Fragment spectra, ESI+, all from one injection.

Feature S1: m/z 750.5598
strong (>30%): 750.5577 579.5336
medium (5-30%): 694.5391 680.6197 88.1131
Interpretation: By mass alone: 88.1131 C5H14N+. Tentative formulas, best first: C40H81NO9P+ (score 0.21, explains 76%). Retention 9.6 min.

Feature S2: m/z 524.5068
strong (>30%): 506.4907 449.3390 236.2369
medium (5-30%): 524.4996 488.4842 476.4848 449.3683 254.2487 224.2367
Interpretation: Likely the lipid Cer 33:1;O2 (C33H65NO3, [M+H]+). Estimated probability 0.77. Retention 6.6 min.
Fragment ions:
  224.2367 = C15H30N+
  236.2369 = C16H30N+
  254.2487 = C16H32NO+
  476.4848 = C32H62NO+
  488.4842 = C33H62NO+
  506.4907 = C33H64NO2+
  524.4996 = C33H66NO3+ precursor

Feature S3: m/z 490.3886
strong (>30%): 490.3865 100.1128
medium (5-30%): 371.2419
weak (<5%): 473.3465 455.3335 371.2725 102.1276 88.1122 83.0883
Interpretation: Best ion formula, uncertain: C30H52NO4+. This spectrum alone may not be enough to confirm it. Estimated probability 0.61. Retention 9.2 min.
Fragment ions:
  88.1122 = C5H14N+
  100.1128 = C6H14N+
  102.1276 = C6H16N+
  490.3865 = C30H52NO4+ precursor

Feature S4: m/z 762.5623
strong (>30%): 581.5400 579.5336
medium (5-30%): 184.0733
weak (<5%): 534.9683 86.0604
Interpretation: Ion C41H81NO9P+, likely [M+H]+ of C41H80NO9P; structure open. Class: Glycerophospholipids. Estimated probability 0.81. Retention 6.3 min.
Fragment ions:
  184.0733 = C5H15NO4P+
  579.5336 = C37H71O4+
Chance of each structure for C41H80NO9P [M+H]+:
  CCCCCCCCCCCCCCCCC(=O)OCC(COP(=O)(O)OCCNC(C)=O)OC(=O)CCCCCCCCCCCCCCCC, p=0.44
  none of these, p=0.56

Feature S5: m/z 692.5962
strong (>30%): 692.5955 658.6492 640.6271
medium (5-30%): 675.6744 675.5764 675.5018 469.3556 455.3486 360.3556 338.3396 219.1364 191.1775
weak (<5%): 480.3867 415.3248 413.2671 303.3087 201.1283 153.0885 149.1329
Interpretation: Likely inorganic or metal-containing ion. Estimated probability 0.80. Retention 9.9 min.

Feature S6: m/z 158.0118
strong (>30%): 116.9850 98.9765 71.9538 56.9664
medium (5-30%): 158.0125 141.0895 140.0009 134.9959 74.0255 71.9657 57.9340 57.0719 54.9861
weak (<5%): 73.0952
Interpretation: Probably not a sample metabolite as such: calcium adduct ion, CaC4H8NO3+. Estimated probability 0.91. Retention 10.9 min.

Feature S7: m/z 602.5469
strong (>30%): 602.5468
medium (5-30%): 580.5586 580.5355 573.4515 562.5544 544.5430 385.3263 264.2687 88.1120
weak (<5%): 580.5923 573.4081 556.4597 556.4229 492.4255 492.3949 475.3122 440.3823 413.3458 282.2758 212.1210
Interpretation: A weak lead: Cer 37:1;O2, C37H73NO3, [M+Na]+. Estimated probability 0.51. Retention 7.8 min.
Fragment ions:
  88.1120 = C5H14N+
  264.2687 = C18H34N+
  602.5468 = C37H73NNaO3+ precursor

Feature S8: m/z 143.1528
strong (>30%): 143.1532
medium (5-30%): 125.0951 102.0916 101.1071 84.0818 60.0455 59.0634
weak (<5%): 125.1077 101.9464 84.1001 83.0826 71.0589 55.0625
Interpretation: Ion C8H19N2+, likely [M+H]+ of C8H18N2; structure open. Retention 9.6 min.

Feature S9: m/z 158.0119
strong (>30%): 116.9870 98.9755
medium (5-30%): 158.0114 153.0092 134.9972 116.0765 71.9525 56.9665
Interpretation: Probably not a sample metabolite as such: calcium adduct ion, CaC4H8NO3+. Estimated probability 0.91. Retention 11.4 min.

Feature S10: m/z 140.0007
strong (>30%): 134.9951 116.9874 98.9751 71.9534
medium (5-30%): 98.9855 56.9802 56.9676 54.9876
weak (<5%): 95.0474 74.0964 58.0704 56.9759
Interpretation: Likely inorganic or metal-containing ion. Estimated probability 0.80. Retention 5.0 min.

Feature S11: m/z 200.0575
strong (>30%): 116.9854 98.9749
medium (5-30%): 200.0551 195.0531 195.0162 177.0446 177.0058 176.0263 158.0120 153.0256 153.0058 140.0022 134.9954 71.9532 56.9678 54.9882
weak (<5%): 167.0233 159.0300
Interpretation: Probably not a sample metabolite as such: calcium adduct ion, CaC7H14NO3+. Estimated probability 0.80. Retention 4.9 min.

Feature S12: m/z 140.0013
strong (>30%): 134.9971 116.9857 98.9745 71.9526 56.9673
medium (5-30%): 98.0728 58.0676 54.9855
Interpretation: Likely inorganic or metal-containing ion. Estimated probability 0.80. Retention 6.8 min.

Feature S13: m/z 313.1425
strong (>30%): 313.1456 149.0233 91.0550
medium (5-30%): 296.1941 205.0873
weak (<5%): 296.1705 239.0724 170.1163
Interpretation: [M+H]+ of C19H20O4; probably Benzyl butyl phthalate, CCCCOC(=O)c1ccccc1C(=O)OCc1ccccc1 or a near isomer. Class: Benzene and substituted derivatives. Estimated probability 0.80. Retention 6.9 min.
Fragment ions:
  91.0550 = C7H7+
  149.0233 = C8H5O3+
  205.0873 = C12H13O3+
  313.1456 = C19H21O4+ precursor
Chance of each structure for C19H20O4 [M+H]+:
  Benzyl butyl phthalate, CCCCOC(=O)c1ccccc1C(=O)OCc1ccccc1, p=0.44
  none of these, p=0.56

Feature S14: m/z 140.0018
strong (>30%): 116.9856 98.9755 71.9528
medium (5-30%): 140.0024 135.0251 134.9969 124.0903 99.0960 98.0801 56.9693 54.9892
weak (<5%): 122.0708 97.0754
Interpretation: Likely inorganic or metal-containing ion. Estimated probability 0.80. Retention 9.0 min.

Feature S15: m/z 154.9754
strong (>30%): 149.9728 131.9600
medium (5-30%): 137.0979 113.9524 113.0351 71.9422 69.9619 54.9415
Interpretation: Likely inorganic or metal-containing ion. Estimated probability 0.80. Retention 8.9 min.

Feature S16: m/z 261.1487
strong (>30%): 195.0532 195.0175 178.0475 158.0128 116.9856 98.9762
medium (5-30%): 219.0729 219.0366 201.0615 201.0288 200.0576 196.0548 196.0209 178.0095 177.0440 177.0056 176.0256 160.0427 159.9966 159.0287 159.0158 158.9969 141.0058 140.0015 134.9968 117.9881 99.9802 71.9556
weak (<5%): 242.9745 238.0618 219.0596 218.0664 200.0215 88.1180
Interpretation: Best ion formula, uncertain: C16H21O3+. Another ion of the same compound would help confirm this. Much of the strong signal is not assigned to this ion. Retention 10.1 min.

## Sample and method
Study design: Mouse dams were fed control, Mediterranean or Western high-fat diets, with or without bisphenol A, before and during pregnancy and lactation. Offspring were weaned onto control diet and their plasma was profiled by untargeted LC-MS at 10 months. The study asks whether prenatal diet affects metabolic programming.
Run type: standard
Material: lipid standards
Title: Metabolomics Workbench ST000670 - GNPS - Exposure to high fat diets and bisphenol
